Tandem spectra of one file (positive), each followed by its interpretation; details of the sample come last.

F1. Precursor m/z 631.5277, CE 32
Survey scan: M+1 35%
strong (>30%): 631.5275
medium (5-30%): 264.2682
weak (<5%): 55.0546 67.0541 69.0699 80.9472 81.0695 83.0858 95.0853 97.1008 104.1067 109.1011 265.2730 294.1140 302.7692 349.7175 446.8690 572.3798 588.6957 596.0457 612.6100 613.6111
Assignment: Fragments with one fitting formula: 109.1011 C8H13+, 104.1067 C5H14NO+, 97.1008 C7H13+, 95.0853 C7H11+, 83.0858 C6H11+, 81.0695 C6H9+, 69.0699 C5H9+, 67.0541 C5H7+, 55.0546 C4H7+. No formula scored well. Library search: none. It comes off at 1050 s.

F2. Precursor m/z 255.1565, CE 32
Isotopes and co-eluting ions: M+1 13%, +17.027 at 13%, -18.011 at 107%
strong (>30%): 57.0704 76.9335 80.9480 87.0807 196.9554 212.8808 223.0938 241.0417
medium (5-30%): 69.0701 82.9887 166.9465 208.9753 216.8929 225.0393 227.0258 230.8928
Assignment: Fragments with one fitting formula: 87.0807 C5H11O+, 69.0701 C5H9+, 57.0704 C4H9+. No formula scored well. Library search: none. It comes off at 1050 s.

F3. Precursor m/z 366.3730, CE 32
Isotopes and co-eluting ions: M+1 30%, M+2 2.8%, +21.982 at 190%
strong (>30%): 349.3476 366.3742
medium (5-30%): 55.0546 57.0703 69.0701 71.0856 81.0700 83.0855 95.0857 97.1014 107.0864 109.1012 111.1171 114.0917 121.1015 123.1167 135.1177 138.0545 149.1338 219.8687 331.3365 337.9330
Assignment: Likely formula C24H47NO ([M+H]+, ion C24H48NO+). Confidence 0.93. It comes off at 1050 s.
Peak formulas, by exact mass: 366.3742: C24H48NO+ (precursor); 349.3476: C24H45O+ (loss of NH3); 331.3365: C24H43+ (loss of H2O + NH3); 135.1177: C10H15+; 123.1167: C9H15+; 121.1015: C9H13+; 114.0917: C6H12NO+; 111.1171: C8H15+; 109.1012: C8H13+; 107.0864: C8H11+; 97.1014: C7H13+; 95.0857: C7H11+; 83.0855: C6H11+; 81.0700: C6H9+; 71.0856: C5H11+; 69.0701: C5H9+; 57.0703: C4H9+; 55.0546: C4H7+

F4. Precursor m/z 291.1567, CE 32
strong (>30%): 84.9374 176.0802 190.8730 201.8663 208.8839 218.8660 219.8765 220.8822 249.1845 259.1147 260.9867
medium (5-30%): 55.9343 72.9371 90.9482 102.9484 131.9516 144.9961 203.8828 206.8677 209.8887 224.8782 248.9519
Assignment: Reads as inorganic or metal-containing ion. Confidence 0.80. The spectrum may be mixed. It comes off at 1050 s.

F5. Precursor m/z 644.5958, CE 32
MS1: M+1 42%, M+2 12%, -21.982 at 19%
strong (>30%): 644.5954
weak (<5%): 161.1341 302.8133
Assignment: Composition C40H79NNaO3+; not identified further. This ion alone may not settle the call. It comes off at 1054 s.

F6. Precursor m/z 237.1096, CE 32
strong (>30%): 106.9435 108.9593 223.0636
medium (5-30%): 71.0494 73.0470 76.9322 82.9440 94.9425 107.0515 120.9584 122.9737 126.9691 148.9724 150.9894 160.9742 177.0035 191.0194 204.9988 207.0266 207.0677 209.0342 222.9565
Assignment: Reads as siloxane background ion. A better scan would help confirm this. Confidence 0.93. The spectrum may be mixed. It comes off at 1053 s.

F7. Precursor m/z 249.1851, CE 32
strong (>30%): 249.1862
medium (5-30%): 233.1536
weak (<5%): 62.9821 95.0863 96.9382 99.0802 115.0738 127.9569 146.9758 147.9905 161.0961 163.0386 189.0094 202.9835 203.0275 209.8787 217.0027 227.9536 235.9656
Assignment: Composition C16H25O2+; not identified further. A better scan would help confirm this. The spectrum may be mixed. It comes off at 1052 s.

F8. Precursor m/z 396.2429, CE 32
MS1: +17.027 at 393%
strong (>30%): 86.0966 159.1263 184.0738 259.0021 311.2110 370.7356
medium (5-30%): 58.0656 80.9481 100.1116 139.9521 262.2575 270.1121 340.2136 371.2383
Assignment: Fragments with one fitting formula: 100.1116 C6H14N+, 86.0966 C5H12N+, 58.0656 C3H8N+. No formula scored well. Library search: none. It comes off at 1052 s.

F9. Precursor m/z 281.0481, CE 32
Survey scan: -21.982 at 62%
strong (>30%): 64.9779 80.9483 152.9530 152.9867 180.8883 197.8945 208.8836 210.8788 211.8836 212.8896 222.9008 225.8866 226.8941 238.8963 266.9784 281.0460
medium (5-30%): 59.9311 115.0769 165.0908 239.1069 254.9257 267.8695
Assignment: Reads as inorganic or metal-containing ion. Confidence 0.80. It comes off at 1050 s.

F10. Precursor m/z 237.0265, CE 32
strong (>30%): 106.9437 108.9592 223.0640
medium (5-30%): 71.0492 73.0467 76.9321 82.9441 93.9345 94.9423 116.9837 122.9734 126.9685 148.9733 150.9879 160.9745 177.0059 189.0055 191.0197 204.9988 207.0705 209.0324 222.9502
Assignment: Fragments with one fitting formula: 71.0492 C4H7O+. No formula scored well. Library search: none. The spectrum may be mixed. It comes off at 1055 s.

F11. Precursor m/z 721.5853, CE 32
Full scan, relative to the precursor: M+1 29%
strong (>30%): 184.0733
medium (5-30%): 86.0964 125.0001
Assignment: Tentatively the lipid SM 34:0;O3 (C39H81N2O7P, [M+H]+). A better scan would help confirm this. Confidence 0.69. It comes off at 1055 s.
Peak formulas, by exact mass: 184.0733: C5H15NO4P+; 125.0001: C2H6O4P+; 86.0964: C5H12N+

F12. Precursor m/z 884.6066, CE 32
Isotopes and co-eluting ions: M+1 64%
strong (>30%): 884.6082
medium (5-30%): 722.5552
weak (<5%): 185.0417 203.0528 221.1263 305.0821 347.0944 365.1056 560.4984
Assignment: Likely formula C46H87NO13 ([M+Na]+, ion C46H87NNaO13+). Confidence 0.88. It comes off at 1054 s.
Peak formulas, by exact mass: 884.6082: C46H87NNaO13+ (precursor); 722.5552: C40H77NNaO8+ (loss of C6H10O5); 365.1056: C12H22NaO11+; 305.0821: C19H13O4+; 203.0528: C6H12NaO6+; 185.0417: C6H10NaO5+

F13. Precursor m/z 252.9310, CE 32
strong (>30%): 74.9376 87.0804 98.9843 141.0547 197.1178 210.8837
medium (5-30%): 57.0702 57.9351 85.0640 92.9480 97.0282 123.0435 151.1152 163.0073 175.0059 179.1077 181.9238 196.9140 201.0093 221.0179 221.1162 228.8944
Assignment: Losses from the precursor: C3H6 to 210.8837. No formula scored well. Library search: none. The spectrum may be mixed. It comes off at 1051 s.

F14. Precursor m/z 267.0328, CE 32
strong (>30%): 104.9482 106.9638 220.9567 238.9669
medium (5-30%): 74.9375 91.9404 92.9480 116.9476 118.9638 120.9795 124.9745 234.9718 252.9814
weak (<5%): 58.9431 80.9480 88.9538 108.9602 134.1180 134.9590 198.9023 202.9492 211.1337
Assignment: Reads as inorganic or metal-containing ion. Confidence 0.80. The spectrum may be mixed. It comes off at 1055 s.

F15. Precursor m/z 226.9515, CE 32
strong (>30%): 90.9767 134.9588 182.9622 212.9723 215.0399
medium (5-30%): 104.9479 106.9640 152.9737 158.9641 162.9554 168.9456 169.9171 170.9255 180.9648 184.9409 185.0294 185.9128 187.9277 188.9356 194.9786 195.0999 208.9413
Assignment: Reads as inorganic or metal-containing ion. Confidence 0.80. The spectrum may be mixed. It comes off at 1053 s.

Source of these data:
Instrument: Thermo Q Exactive HF-X Orbitrap
Preparation in this study: Seminal plasma (50 µL) extracted with methanol containing tryptophan-d5, dried, reconstituted in water-methanol; reversed-phase UPLC HSS T3 C18, Q Exactive HF-X Orbitrap.
Run type: pooled QC
Sample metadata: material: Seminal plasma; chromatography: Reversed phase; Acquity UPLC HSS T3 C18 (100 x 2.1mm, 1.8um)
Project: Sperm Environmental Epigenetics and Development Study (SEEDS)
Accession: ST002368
